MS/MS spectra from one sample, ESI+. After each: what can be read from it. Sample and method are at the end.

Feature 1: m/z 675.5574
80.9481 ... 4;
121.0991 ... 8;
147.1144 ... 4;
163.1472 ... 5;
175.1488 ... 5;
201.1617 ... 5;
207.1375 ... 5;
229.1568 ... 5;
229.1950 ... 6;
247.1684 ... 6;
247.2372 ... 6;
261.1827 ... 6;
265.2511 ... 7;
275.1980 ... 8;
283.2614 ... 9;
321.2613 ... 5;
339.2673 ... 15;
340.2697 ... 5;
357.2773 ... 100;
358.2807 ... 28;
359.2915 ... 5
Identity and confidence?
Ion formula C42H75O6+; adduct and structure open. Eluted at 9.6 min.

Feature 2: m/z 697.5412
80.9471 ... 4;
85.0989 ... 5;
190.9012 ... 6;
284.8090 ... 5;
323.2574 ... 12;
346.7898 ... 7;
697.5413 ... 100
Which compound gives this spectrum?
Reads as inorganic or metal-containing ion. Eluted at 9.6 min.

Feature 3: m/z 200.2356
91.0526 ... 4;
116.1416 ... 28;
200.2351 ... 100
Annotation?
Ion formula C13H30N+; adduct and structure open. Class: Organonitrogen compounds. Eluted at 9.7 min.
Peaks:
- 200.2351 C13H30N+ (precursor)
- 116.1416 C7H18N+

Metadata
Organism or sample type: Homo sapiens
Acquired on: maXis
Preparation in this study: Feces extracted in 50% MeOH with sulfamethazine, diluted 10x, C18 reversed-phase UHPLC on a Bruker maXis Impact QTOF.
Run details: extract: 50% methanol; treatment: no buffer; material: feces; clinical group: HIV infection with opioid and methamphetamine addiction; method: C18 RP-UHPLC, Bruker maXis Impact
Data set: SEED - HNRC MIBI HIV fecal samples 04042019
